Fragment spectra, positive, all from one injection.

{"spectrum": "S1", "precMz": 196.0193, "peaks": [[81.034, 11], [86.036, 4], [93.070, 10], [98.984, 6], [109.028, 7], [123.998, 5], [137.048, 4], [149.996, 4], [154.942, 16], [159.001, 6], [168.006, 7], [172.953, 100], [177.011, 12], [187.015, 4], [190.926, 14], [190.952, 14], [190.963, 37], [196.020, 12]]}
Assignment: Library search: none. No formula scored well. By mass alone: 109.028 C6H5O2+, 81.034 C5H5O+. Observed at 249 s.

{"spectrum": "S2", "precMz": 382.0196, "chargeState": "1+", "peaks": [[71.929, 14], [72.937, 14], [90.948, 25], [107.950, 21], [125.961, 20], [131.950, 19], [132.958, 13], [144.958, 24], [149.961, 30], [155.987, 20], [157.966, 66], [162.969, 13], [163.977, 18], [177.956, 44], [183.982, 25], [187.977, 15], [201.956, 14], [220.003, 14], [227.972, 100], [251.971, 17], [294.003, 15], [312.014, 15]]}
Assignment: Likely inorganic or metal-containing ion. Observed at 165 s.

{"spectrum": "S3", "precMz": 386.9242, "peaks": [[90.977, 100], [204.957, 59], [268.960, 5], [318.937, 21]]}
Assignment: Likely inorganic or metal-containing ion. Observed at 56 s.

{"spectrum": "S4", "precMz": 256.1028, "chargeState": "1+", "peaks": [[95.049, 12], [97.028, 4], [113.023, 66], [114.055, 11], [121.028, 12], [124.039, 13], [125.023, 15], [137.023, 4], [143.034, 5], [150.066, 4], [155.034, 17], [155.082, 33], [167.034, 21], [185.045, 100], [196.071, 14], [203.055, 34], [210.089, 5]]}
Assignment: Tentative composition C8H18NO8+. Observed at 162 s.
Peaks: 203.055 = C8H11O6+ (loss of 2 H2O + NH3); 185.045 = C8H9O5+ (loss of H9NO3); 167.034 = C8H7O4+ (loss of H11NO4); 155.034 = C7H7O4+; 143.034 = C6H7O4+; 137.023 = C7H5O3+; 125.023 = C6H5O3+; 124.039 = C6H6NO2+; 121.028 = C7H5O2+; 114.055 = C5H8NO2+; 113.023 = C5H5O3+; 97.028 = C5H5O2+; 95.049 = C6H7O+

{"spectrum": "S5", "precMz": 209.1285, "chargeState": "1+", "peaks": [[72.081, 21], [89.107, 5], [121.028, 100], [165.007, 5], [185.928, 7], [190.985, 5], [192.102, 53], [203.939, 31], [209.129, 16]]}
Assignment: Tentative composition C11H17N2O2+. This scan alone may not settle the call. Observed at 176 s.
Peaks: 209.129 = C11H17N2O2+ precursor; 192.102 = C11H14NO2+ (loss of NH3); 121.028 = C7H5O2+ (loss of C4H12N2); 89.107 = C4H13N2+; 72.081 = C4H10N+

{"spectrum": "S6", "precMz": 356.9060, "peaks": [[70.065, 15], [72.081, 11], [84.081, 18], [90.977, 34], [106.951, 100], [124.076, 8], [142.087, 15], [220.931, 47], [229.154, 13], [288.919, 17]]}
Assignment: Likely inorganic or metal-containing ion. Observed at 62 s.

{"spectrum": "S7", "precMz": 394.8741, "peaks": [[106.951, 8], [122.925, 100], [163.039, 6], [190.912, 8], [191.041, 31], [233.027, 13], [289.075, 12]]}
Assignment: Likely inorganic or metal-containing ion. Observed at 63 s.

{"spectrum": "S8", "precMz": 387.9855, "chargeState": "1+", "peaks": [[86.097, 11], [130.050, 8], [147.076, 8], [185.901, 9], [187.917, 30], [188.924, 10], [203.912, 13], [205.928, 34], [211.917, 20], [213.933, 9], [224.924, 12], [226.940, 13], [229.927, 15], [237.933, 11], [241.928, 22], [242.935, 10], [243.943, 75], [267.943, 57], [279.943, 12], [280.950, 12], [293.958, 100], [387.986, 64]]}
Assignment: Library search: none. No formula scored well. Losses from the precursor: C6H10O4 to 241.928. By mass alone: 147.076 C5H11N2O3+, 130.050 C5H8NO3+, 86.097 C5H12N+. Observed at 247 s.

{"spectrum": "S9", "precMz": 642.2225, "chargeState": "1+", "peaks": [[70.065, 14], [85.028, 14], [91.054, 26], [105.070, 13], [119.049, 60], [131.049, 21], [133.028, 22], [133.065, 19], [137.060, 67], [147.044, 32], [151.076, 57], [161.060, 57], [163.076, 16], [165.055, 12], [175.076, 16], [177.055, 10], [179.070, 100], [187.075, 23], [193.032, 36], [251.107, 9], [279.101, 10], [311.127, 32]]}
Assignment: C29H40NO13S+; most likely C29H39NO13S as [M+H]+. No structure assigned. Observed at 477 s.
Peaks: 311.127 = C19H19O4+; 279.101 = C18H15O3+; 251.107 = C17H15O2+; 193.032 = C10H9O2S+; 187.075 = C12H11O2+; 179.070 = C10H11O3+; 177.055 = C10H9O3+; 175.076 = C11H11O2+; 165.055 = C9H9O3+; 163.076 = C10H11O2+; 161.060 = C10H9O2+; 151.076 = C9H11O2+; 147.044 = C9H7O2+; 137.060 = C8H9O2+; 133.065 = C9H9O+; 133.028 = C8H5O2+; 131.049 = C9H7O+; 119.049 = C8H7O+; 105.070 = C8H9+; 91.054 = C7H7+; 85.028 = C4H5O2+; 70.065 = C4H8N+

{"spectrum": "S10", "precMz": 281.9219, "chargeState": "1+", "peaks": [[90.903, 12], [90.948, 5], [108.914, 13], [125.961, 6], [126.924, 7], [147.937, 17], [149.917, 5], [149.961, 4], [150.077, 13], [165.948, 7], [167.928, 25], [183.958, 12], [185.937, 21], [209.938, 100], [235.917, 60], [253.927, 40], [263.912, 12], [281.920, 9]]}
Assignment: Likely inorganic or metal-containing ion. Observed at 359 s.

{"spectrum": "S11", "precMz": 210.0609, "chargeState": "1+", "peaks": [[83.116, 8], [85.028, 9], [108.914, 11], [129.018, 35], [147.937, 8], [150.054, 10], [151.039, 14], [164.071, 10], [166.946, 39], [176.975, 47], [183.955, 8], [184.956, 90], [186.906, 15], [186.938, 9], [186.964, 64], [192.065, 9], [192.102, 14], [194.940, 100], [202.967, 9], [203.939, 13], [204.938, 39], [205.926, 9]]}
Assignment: Tentative composition C6H12NO7+. Another ion of the same compound would help confirm this. Some main peaks are unassigned, so the spectrum may be mixed. Observed at 420 s.

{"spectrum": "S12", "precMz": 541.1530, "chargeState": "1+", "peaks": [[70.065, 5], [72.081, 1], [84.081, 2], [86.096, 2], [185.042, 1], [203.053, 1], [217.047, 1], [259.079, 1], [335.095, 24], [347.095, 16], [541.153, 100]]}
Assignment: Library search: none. No formula scored well. By mass alone: 86.096 C5H12N+, 84.081 C5H10N+, 70.065 C4H8N+. Observed at 482 s.

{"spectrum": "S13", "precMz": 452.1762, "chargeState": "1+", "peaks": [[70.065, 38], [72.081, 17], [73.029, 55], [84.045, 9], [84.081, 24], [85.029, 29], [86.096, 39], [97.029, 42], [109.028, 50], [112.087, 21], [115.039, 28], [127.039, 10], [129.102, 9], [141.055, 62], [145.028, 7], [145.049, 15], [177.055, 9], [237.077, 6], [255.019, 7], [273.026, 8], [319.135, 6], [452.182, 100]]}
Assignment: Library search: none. No formula scored well. By mass alone: 141.055 C7H9O3+, 129.102 C6H13N2O+, 127.039 C6H7O3+, 115.039 C5H7O3+, 112.087 C5H10N3+, 109.028 C6H5O2+, 97.029 C5H5O2+, 86.096 C5H12N+, 85.029 C4H5O2+, 84.081 C5H10N+, 84.045 C4H6NO+, 73.029 C3H5O2+, 72.081 C4H10N+, 70.065 C4H8N+. Observed at 452 s.

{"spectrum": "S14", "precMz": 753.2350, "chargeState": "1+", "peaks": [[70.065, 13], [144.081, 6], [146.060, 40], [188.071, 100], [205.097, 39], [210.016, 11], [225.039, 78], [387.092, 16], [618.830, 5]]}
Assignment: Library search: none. Formula candidates: C33H41N2O18+ (86% of fragment height). By mass alone: 144.081 C10H10N+, 70.065 C4H8N+. Observed at 456 s.

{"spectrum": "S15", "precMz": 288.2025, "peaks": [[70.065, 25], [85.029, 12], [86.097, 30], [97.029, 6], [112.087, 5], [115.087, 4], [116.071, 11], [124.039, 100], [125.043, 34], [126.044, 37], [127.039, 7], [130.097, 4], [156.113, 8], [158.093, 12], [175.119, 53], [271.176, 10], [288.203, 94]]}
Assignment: Tentatively isoleucylarginine, CCC(C)C(N)C(=O)NC(CCCN=C(N)N)C(=O)O or a related isomer (C12H25N5O3, [M+H]+). Likely class: Carboxylic acids and derivatives. Observed at 70 s.
Peaks: 288.203 = C12H26N5O3+ precursor; 271.176 = C12H23N4O3+ (loss of NH3); 175.119 = C6H15N4O2+; 158.093 = C6H12N3O2+; 156.113 = C7H14N3O+; 130.097 = C5H12N3O+; 127.039 = C6H7O3+; 124.039 = C6H6NO2+; 116.071 = C5H10NO2+; 115.087 = C5H11N2O+; 112.087 = C5H10N3+; 97.029 = C5H5O2+; 86.097 = C5H12N+; 85.029 = C4H5O2+; 70.065 = C4H8N+
Ranked candidates for C12H25N5O3 [M+H]+: isoleucylarginine, CCC(C)C(N)C(=O)NC(CCCN=C(N)N)C(=O)O: 0.23; LR dipeptide, CC(C)CC(N)C(=O)NC(CCCN=C(N)N)C(=O)O: 0.07; something else: 0.70

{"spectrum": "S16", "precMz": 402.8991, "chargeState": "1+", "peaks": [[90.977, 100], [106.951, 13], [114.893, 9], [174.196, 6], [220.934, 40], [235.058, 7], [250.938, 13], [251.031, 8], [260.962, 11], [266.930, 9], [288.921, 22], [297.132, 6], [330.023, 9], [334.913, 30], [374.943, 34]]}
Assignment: Likely inorganic or metal-containing ion. Observed at 62 s.

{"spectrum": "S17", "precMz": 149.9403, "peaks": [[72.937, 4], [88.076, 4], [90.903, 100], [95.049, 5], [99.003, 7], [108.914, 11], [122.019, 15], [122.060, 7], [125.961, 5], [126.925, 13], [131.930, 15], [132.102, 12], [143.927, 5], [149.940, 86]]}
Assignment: Likely inorganic or metal-containing ion. Observed at 395 s.

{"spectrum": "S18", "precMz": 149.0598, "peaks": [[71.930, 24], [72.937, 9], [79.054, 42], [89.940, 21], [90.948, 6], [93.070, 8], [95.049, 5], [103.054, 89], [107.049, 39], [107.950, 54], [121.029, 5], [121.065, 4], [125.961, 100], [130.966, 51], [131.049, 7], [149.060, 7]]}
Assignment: C9H9O2+; most likely C9H8O2 as [M+H]+. No structure assigned. Observed at 224 s.

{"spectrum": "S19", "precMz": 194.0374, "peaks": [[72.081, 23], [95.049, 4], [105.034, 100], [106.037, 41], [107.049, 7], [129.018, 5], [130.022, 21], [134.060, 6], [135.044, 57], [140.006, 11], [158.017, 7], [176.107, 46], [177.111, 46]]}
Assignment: Composition C6H9O7+; not identified further. What was isolated is the M+1 isotope of that ion. Observed at 335 s.

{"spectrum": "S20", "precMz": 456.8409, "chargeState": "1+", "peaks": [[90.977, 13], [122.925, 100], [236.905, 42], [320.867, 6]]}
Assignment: Likely inorganic or metal-containing ion. Observed at 59 s.

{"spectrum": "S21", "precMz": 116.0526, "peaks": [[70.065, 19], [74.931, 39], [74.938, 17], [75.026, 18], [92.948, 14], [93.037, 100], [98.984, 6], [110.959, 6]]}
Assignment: Tentative composition C5H10NS+. This spectrum alone may not be enough to confirm it. Some main peaks are unassigned, so the spectrum may be mixed. Observed at 406 s.

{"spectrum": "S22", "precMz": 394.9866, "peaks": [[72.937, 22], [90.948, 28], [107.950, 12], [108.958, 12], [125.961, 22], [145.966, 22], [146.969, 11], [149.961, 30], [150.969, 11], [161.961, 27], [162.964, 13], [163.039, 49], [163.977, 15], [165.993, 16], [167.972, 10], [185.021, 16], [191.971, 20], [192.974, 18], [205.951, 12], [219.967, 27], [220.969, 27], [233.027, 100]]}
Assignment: Likely inorganic or metal-containing ion. Observed at 334 s.

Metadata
Species: Solanum lycopersicum
Instrument: Q Exactive
Study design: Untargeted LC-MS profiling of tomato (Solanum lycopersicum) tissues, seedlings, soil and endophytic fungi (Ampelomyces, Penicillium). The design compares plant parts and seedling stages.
Time: 2 days post planting
Method: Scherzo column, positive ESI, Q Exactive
Material: Seedling
Extract: methanol-water (1:1)
Data set: Tomato Endophyte Positive Mode
